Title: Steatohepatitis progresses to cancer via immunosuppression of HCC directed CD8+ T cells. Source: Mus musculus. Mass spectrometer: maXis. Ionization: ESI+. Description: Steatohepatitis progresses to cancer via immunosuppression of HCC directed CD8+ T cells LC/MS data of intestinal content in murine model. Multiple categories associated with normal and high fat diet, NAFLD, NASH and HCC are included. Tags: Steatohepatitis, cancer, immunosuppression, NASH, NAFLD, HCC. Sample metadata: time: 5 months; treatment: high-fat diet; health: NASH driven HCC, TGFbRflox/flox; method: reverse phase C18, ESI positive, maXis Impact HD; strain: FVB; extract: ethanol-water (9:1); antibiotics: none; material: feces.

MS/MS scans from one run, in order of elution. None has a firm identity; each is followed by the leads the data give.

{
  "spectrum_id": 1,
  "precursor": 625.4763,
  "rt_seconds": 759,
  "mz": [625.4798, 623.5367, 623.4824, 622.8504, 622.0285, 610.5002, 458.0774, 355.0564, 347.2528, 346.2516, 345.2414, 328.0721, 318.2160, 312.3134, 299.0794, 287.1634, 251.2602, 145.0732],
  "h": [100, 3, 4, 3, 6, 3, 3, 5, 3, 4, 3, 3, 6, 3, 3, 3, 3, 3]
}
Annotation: Ion formula probably C38H66NaO5+. Another ion of the same compound would help confirm this.

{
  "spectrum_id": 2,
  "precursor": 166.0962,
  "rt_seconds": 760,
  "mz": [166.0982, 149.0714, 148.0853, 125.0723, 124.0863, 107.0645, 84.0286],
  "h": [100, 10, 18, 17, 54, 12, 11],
  "label": ["precursor", "C8H9N2O+ (NH3 lost)", "", "", "C6H10N3+ (C2H2O lost)", "", ""]
}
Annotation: Ion formula probably C8H12N3O+. A better scan would help confirm this.

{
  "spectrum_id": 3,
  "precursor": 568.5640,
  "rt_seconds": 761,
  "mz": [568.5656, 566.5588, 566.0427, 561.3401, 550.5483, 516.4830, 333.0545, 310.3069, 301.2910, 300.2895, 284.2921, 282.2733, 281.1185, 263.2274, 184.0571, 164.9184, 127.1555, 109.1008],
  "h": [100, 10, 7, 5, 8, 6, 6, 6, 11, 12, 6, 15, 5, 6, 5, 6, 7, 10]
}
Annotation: Ion formula probably C36H74NO3+.
